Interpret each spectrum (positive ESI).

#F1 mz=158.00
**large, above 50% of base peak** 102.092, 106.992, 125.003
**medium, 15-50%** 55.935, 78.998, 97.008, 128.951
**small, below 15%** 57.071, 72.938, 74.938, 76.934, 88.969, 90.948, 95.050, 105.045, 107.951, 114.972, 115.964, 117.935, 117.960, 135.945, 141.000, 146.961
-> Likely inorganic or metal-containing ion. A better scan would help confirm this. tR 3.9 min.

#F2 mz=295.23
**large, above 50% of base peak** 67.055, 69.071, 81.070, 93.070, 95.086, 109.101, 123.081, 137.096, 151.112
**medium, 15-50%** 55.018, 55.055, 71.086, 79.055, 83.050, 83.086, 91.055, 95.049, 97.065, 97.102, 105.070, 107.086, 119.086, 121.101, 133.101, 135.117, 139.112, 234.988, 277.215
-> By mass alone: 95.086 C7H11+, 95.049 C6H7O+, 93.070 C7H9+, 91.055 C7H7+, 83.050 C5H7O+, 81.070 C6H9+, 79.055 C6H7+, 71.086 C5H11+, 69.071 C5H9+, 67.055 C5H7+, 55.018 C3H3O+. Often a marker: 91.055 (benzyl or tropylium); isomers are possible. tR 3.9 min.

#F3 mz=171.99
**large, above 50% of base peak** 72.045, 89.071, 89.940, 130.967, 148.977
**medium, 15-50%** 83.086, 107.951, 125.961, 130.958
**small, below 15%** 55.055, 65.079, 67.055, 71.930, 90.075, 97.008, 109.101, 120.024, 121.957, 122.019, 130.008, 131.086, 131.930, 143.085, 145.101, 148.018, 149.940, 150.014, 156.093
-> Likely inorganic or metal-containing ion. tR 3.9 min.

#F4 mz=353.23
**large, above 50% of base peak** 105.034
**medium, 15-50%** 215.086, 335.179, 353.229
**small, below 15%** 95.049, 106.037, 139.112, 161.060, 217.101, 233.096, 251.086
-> By mass alone: 139.112 C9H15O+, 95.049 C6H7O+. tR 4.0 min.

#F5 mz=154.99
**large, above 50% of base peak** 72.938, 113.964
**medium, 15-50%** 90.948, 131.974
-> Likely inorganic or metal-containing ion. tR 3.9 min.

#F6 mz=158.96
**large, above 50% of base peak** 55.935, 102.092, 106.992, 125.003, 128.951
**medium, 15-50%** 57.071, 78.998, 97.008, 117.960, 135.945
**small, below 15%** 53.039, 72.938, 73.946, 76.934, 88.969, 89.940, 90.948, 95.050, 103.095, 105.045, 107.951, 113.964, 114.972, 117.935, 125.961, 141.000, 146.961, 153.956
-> Reads as calcium adduct ion (CaC4H2NO2Na+). tR 3.9 min.

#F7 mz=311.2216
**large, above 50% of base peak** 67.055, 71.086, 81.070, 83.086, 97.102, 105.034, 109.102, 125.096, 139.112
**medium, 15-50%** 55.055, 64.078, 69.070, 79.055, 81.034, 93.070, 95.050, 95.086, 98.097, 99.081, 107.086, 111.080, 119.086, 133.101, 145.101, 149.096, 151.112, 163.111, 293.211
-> By mass alone: 151.112 C10H15O+, 149.096 C10H13O+, 139.112 C9H15O+, 133.101 C10H13+, 125.096 C8H13O+, 119.086 C9H11+, 111.080 C7H11O+, 109.102 C8H13+, 107.086 C8H11+, 99.081 C6H11O+, 98.097 C6H12N+, 97.102 C7H13+, 95.086 C7H11+, 95.050 C6H7O+, 93.070 C7H9+, 83.086 C6H11+, 81.070 C6H9+, 81.034 C5H5O+, 79.055 C6H7+, 71.086 C5H11+, 69.070 C5H9+, 67.055 C5H7+. tR 3.9 min.

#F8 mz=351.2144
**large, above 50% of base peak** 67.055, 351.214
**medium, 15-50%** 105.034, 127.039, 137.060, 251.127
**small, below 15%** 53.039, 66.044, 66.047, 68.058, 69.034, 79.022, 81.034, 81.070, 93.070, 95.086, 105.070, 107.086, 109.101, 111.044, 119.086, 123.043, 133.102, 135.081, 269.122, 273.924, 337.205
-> By mass alone: 135.081 C9H11O+, 133.102 C10H13+, 127.039 C6H7O3+, 111.044 C6H7O2+, 109.101 C8H13+, 107.086 C8H11+, 105.070 C8H9+, 95.086 C7H11+, 93.070 C7H9+, 81.070 C6H9+, 81.034 C5H5O+, 69.034 C4H5O+, 67.055 C5H7+, 53.039 C4H5+. tR 3.9 min.

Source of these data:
Species: Euphorbiaceae
Mass spectrometer: Q-Exactive Plus
Preparation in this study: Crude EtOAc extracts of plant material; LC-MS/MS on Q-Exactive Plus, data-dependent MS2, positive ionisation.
Method: Q-Exactive Plus, ddMS2, positive mode
Extract: ethyl acetate
Setting: New Caledonia
Material: plant crude extract
Title: New Caledonian Euphorbiaceae part2
